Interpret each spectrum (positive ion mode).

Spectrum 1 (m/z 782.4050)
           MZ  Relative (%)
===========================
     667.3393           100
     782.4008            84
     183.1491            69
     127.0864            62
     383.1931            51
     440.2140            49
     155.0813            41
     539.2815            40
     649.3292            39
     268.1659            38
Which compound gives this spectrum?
Small ions: 155.0813 C7H11N2O2+, 127.0864 C6H11N2O+. Retention 3.6 min.

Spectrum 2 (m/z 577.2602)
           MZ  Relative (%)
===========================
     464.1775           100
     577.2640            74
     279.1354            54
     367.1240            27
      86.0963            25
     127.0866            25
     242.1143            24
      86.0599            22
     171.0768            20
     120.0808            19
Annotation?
Small ions: 171.0768 C7H11N2O3+, 127.0866 C6H11N2O+, 120.0808 C8H10N+, 86.0963 C5H12N+, 86.0599 C4H8NO+. Often a marker: 120.0808 (phenylalanine immonium), 86.0963 (leucine or isoleucine immonium); isomers are possible. Retention 3.5 min.

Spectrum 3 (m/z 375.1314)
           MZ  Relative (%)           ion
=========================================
     243.0879           100 C12H11N4O2+ (C5H8O4 lost)
      97.0281            35     C5H5O2+
      85.0281            20     C4H5O2+
      73.0281            17     C3H5O2+
     285.0989            16 C14H13N4O3+ (C3H6O3 lost)
     375.1310            13   precursor
      70.0648            13      C4H8N+
      69.0332            11      C4H5O+
     172.0869            10   C10H10N3+
     115.0386            10     C5H7O3+
What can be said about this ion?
Likely formula C17H18N4O6 ([M+H]+, ion C17H19N4O6+). Retention 3.5 min.
Structure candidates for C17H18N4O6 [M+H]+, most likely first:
0.30 Vitamin B2 aldehyde, Cc1cc2nc3c(=O)[nH]c(=O)nc-3n(CC(O)C(O)C(O)C=O)c2cc1C
0.14 Cc1cc2nc3c(=O)[nH]c(=O)nc-3n(CC3OC(O)C(O)C3O)c2cc1C
0.56 other

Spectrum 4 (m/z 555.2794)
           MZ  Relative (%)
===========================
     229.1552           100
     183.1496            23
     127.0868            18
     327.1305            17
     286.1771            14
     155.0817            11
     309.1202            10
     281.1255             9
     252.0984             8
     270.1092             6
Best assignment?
Small ions: 155.0817 C7H11N2O2+, 127.0868 C6H11N2O+. Formula candidates: C27H40N4NaO7+, score 0.11. Retention 3.5 min.

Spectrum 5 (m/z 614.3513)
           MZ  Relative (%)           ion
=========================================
     189.0871           100  C7H13N2O4+
     398.2768            59 C19H36N5O4+
     426.2717            57 C20H36N5O5+ (C7H12N2O4 lost)
     327.2030            43 C15H27N4O4+
     313.1875            40 C14H25N4O4+
     129.1023            39   C6H13N2O+
     197.1650            32  C11H21N2O+
     299.2083            27 C14H27N4O3+
     225.1602            23 C12H21N2O2+
      86.0964            18     C5H12N+
What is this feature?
Likely formula C27H47N7O9 ([M+H]+, ion C27H48N7O9+). Retention 3.6 min.

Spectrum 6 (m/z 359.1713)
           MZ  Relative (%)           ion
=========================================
      70.0651           100      C4H8N+
     127.0866            67   C6H11N2O+
     155.0815            15  C7H11N2O2+
     188.0708            11 C11H10NO2+ (C7H13N3O2 lost)
     159.0918             6   C10H11N2+
      72.0808             4     C4H10N+
     302.1503             4
      86.0965             2
     146.0601             2
What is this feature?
Likely NCC(=O)N1CCCC1C(=O)NC(Cc1c[nH]c2ccccc12)C(=O)O or a close isomer (C18H22N4O4, [M+H]+). Retention 3.5 min.
Structure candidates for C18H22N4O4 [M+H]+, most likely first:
0.74 NCC(=O)N1CCCC1C(=O)NC(Cc1c[nH]c2ccccc12)C(=O)O
0.26 other

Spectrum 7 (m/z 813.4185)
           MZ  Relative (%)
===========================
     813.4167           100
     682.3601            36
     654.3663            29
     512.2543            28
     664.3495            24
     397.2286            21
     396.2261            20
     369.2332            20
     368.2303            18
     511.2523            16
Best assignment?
Unassigned. Retention 3.6 min.

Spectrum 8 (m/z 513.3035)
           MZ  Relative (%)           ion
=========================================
      70.0654           100      C4H8N+
      72.0811            60     C4H10N+
     230.1600            49
     229.1567            47  C14H19N3+•
      86.0968            46     C5H12N+
     127.0873            43   C6H11N2O+
     231.1624            29  C15H21NO+•
     155.0825            24  C7H11N2O2+
      86.0605            24     C4H8NO+
     287.1825            20 C11H23N6O3+
Best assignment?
Likely formula C23H40N6O7 ([M+H]+, ion C23H41N6O7+). Class: Polypeptides. A better scan would help confirm this. Retention 3.7 min.

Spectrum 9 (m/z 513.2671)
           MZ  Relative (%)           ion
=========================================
     254.1133           100 C11H16N3O4+
      86.0600            60     C4H8NO+
     171.0764            52  C7H11N2O3+
     272.1241            51 C11H18N3O5+
      86.0964            44     C5H12N+
      70.0651            44      C4H8N+
     382.1717            43 C16H24N5O6+ (C6H13NO2 lost)
     485.2700            39 C21H37N6O7+ (CO lost)
     127.0865            32   C6H11N2O+
     188.1029            30  C7H14N3O3+
Which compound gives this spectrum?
Ion formula probably C22H37N6O8+. Retention 3.6 min.

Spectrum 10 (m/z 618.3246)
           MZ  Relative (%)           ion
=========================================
     618.3239           100   precursor
     515.2967            21 C26H39N6O5+ (C3H5NO3 lost)
      86.0597            16     C4H8NO+
      86.0962            16     C5H12N+
     132.0654            10   C5H10NO3+
     263.1392            10 C14H19N2O3+
     171.0763            10  C7H11N2O3+
     120.0802             9     C8H10N+
     433.2094             9 C21H29N4O6+ (C8H15N3O2 lost)
     127.0865             8   C6H11N2O+
Best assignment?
Tentatively NCCCCC(NC(=O)C1CCCN1C(=O)CNC(=O)C1CC(O)CN1C(=O)C(Cc1ccccc1)NC(=O)CN)C(=O)O or a related isomer (C29H43N7O8, [M+H]+). Class: Carboxylic acids and derivatives. A better scan would help confirm this. Retention 3.5 min.
Structure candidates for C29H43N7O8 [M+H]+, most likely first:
0.69 NCCCCC(NC(=O)C1CCCN1C(=O)CNC(=O)C1CC(O)CN1C(=O)C(Cc1ccccc1)NC(=O)CN)C(=O)O
0.31 other

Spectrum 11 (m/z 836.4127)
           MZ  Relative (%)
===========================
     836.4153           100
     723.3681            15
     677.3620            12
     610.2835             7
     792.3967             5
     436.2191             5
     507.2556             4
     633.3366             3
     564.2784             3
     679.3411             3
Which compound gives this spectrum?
Not annotated. Retention 3.5 min.

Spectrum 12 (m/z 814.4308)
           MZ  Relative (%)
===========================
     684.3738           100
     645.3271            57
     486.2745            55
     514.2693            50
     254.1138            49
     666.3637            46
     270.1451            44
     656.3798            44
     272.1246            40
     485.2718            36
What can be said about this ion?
No confident match or formula. Retention 3.5 min.

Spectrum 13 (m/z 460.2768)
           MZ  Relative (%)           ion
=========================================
      72.0807           100     C4H10N+
      86.0964            28     C5H12N+
      70.0650            24      C4H8N+
     254.1508            20 C12H20N3O3+
     288.1933            15
     132.0656            15   C5H10NO3+
     155.0817            14  C7H11N2O2+
     189.1237            14  C8H17N2O3+
     127.0866            11   C6H11N2O+
     145.0974            11  C6H13N2O2+
Annotation?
Ion formula probably C20H38N5O7+. Retention 3.6 min.

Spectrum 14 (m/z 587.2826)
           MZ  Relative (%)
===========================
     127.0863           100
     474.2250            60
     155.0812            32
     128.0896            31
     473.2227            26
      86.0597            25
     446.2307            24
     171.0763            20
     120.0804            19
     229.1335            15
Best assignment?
Small ions: 171.0763 C7H11N2O3+, 127.0863 C6H11N2O+, 120.0804 C8H10N+, 86.0597 C4H8NO+. Often a marker: 120.0804 (phenylalanine immonium); isomers are possible. Retention 3.7 min.

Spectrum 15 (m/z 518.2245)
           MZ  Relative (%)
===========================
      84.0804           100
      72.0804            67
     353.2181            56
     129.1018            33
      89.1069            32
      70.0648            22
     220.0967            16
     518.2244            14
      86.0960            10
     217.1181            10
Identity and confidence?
Small ions: 89.1069 C4H13N2+, 86.0960 C5H12N+, 84.0804 C5H10N+, 72.0804 C4H10N+, 70.0648 C4H8N+. Often a marker: 84.0804 (lysine or pipecolate immonium), 70.0648 (proline immonium); isomers are possible. Retention 3.7 min.

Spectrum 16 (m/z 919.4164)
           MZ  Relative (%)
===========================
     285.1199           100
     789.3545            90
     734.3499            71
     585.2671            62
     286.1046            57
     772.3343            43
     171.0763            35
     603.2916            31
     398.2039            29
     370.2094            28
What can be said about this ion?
Small ions: 171.0763 C7H11N2O3+. Retention 3.7 min.

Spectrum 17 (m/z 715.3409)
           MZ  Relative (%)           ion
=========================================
     472.2311           100
     244.1354            65
     127.0894            54
     288.1630            50
     444.2363            46
     171.0804            28    C12H11O+
     155.0851            28     C12H11+
      86.0618            26
     229.1392            26
     325.1589            19
Best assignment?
Likely formula C33H46N8O10 ([M+H]+, ion C33H47N8O10+). A better scan would help confirm this. Retention 3.6 min.

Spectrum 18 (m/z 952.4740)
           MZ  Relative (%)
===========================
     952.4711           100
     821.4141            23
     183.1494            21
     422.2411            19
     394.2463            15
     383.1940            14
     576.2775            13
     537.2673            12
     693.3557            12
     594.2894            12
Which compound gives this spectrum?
Unknown. Retention 3.5 min.

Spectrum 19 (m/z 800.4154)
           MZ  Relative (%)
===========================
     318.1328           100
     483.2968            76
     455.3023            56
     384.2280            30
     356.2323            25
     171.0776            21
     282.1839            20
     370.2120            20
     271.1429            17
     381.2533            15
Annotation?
Unassigned. Retention 3.6 min.

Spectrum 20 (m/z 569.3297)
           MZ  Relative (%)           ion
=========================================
     189.0871           100  C7H13N2O4+
     270.1451            83 C12H20N3O4+
      86.0965            42     C5H12N+
     173.0923            25  C7H13N2O3+
      86.0601            19     C4H8NO+
     116.0707            17   C5H10NO2+
     155.0815            15  C7H11N2O2+
     229.1549             8 C11H21N2O3+
     183.1130             5  C9H15N2O2+
     353.2180             5
Annotation?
Ion formula probably C26H45N6O8+. A better scan would help confirm this. Retention 3.7 min.

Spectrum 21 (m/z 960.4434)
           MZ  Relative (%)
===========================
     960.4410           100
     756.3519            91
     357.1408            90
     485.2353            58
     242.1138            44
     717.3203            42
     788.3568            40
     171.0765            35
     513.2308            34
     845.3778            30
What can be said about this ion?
Small ions: 171.0765 C7H11N2O3+. Retention 3.6 min.

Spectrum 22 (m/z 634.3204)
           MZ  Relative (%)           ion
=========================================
     242.1137           100 C10H16N3O4+
     171.0765            58  C7H11N2O3+
     430.2299            51 C18H32N5O7+
     313.1873            44 C14H25N4O4+
     341.1820            42
      86.0600            20     C4H8NO+
     446.2032            17 C21H28N5O6+ (C8H16N2O3 lost)
     418.2094            14 C20H28N5O5+
     188.1032            13  C7H14N3O3+
     143.0815            11  C6H11N2O2+
Identity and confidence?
Ion formula probably C29H44N7O9+. Retention 3.6 min.

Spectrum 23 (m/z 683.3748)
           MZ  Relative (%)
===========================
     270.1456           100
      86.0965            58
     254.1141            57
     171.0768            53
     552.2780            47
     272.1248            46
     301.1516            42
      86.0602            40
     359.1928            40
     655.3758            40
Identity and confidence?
Small ions: 171.0768 C7H11N2O3+, 86.0965 C5H12N+, 86.0602 C4H8NO+. Often a marker: 86.0965 (leucine or isoleucine immonium); isomers are possible. Retention 3.5 min.

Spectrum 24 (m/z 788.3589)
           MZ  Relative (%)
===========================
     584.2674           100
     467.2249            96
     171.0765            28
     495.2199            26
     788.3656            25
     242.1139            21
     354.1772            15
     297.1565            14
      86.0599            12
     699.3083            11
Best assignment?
Small ions: 171.0765 C7H11N2O3+, 86.0599 C4H8NO+. Retention 3.5 min.

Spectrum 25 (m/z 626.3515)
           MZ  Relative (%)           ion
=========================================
     270.1448           100 C12H20N3O4+
     173.0922            25  C7H13N2O3+
     240.1344            21 C11H18N3O3+
     155.0815            19  C7H11N2O2+
     116.0706            18   C5H10NO2+
     143.1179            17   C7H15N2O+
      86.0964            10     C5H12N+
     339.2021             9
     258.1449             7 C11H20N3O4+
     127.0866             7   C6H11N2O+
Best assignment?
Likely formula C28H47N7O9 ([M+H]+, ion C28H48N7O9+). Retention 3.7 min.

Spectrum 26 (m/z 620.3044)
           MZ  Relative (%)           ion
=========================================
     132.0666           100
      86.0969            97     C5H12N+
     120.0817            91     C8H10N+
     172.0733            59
     472.2245            48
     274.1219            47   C19H16NO+
     489.2517            45
     325.1544            43 C19H21N2O3+
     177.1038            42
     461.2559            40 C27H33N4O3+ (CH9N3O6 lost)
Annotation?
Likely formula C28H41N7O9 ([M+H]+, ion C28H42N7O9+). Retention 3.7 min.

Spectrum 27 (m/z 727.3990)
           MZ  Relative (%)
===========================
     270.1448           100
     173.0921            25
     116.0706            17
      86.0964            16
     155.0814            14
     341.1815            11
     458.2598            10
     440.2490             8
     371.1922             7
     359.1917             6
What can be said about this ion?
Small ions: 173.0921 C7H13N2O3+, 155.0814 C7H11N2O2+, 116.0706 C5H10NO2+, 86.0964 C5H12N+. Often a marker: 86.0964 (leucine or isoleucine immonium); isomers are possible. Retention 3.6 min.

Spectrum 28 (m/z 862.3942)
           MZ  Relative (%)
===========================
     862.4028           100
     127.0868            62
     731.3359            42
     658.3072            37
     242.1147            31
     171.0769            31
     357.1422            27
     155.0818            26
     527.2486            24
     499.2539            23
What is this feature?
Small ions: 171.0769 C7H11N2O3+, 155.0818 C7H11N2O2+, 127.0868 C6H11N2O+. Retention 3.7 min.

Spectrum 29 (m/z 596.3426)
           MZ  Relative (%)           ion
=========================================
     127.0866           100   C6H11N2O+
     155.0816            76  C7H11N2O2+
     272.1613            52
     329.1826            44 C14H25N4O5+
     169.1338            40   C9H17N2O+
     596.3411            37   precursor
     254.1503            37 C12H20N3O3+
     197.1288            23 C10H17N2O2+
     286.1772            17
     226.1555            17 C11H20N3O2+
Annotation?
Likely formula C27H45N7O8 ([M+H]+, ion C27H46N7O8+). Retention 3.5 min.

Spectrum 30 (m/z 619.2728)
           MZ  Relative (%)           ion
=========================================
     263.1393           100 C14H19N2O3+
     433.2085            86
     171.0767            18  C7H11N2O3+
     320.1610            16 C16H22N3O4+
      86.0601            11     C4H8NO+
     127.0867            10   C6H11N2O+
     143.0817             6  C6H11N2O2+
     155.0816             6  C7H11N2O2+
     387.2037             3
     268.1299             3
Which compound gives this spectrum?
Ion formula probably C28H39N6O10+. This ion alone may not settle the call. Retention 3.5 min.

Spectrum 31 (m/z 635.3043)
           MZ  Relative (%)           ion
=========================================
     132.0656           100   C5H10NO3+
      86.0964            95     C5H12N+
     120.0809            88     C8H10N+
      86.0600            51     C4H8NO+
     171.0768            50  C7H11N2O3+
     177.1028            50  C10H13N2O+
     187.0717            41
     504.2532            40
     476.2570            37 C19H36N6O8+•
     465.2000            26
Which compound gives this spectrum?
Ion formula probably C29H43N6O10+. A better scan would help confirm this. Retention 3.8 min.
Structure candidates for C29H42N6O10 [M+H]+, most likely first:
0.14 CC(=O)NC(CCC(N)=O)C(=O)NC(C)C(=O)NC(CC(=O)O)C(=O)NC(CC(C)C)C(=O)NC(Cc1ccccc1)C(=O)O
0.06 CC(=O)NC(CCC(N)=O)C(=O)NC(CC(C)C)C(=O)NC(CC(=O)O)C(=O)NC(C)C(=O)NC(Cc1ccccc1)C(=O)O
0.80 other

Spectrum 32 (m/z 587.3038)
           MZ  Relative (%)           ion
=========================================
     127.0866           100   C6H11N2O+
     472.2188            85
      86.0964            53     C5H12N+
     143.1180            51   C7H15N2O+
     211.1808            48  C12H23N2O+
     343.1614            44 C14H23N4O6+
     428.2505            38
     444.2244            35
     456.2451            30 C20H34N5O7+ (C5H9NO3 lost)
     155.0815            29  C7H11N2O2+
What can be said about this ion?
Likely formula C25H42N6O10 ([M+H]+, ion C25H43N6O10+). A better scan would help confirm this. Retention 3.7 min.

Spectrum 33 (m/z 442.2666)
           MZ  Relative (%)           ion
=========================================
     127.0865           100   C6H11N2O+
      70.0649            64      C4H8N+
     155.0815            62  C7H11N2O2+
      72.0806            43     C4H10N+
     254.1506            14 C12H20N3O3+ (C8H16N2O3 lost)
      86.0962            14     C5H12N+
     169.1338            13   C9H17N2O+
     226.1556            10 C11H20N3O2+
     236.1400             6 C12H18N3O2+
     311.1730             6
Which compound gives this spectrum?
Tentatively CC(C)CC(N)C(=O)N1CCCC1C(=O)NCC(=O)NC(C(=O)NCC(=O)O)C(C)C or a related isomer (C20H35N5O6, [M+H]+). Class: Polypeptides. Retention 3.7 min.

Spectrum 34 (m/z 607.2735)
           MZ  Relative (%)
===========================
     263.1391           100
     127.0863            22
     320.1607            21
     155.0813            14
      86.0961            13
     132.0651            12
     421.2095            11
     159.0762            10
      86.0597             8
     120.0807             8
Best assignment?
Small ions: 159.0762 C6H11N2O3+, 155.0813 C7H11N2O2+, 132.0651 C5H10NO3+, 127.0863 C6H11N2O+, 120.0807 C8H10N+, 86.0961 C5H12N+, 86.0597 C4H8NO+. Formula candidates: C26H43N2O14+, score 0.17. Retention 3.7 min.

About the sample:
Organism: Burkholderia
Mass spectrometer: Orbitrap ID-X
Study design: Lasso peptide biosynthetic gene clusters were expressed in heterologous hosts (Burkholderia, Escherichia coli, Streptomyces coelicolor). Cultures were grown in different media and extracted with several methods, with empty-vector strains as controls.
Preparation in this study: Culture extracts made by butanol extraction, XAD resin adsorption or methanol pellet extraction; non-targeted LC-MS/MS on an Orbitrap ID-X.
Medium: 2S4G
Extract: methanol pellet extraction
Method: Orbitrap ID-X LC-MS/MS
Dataset: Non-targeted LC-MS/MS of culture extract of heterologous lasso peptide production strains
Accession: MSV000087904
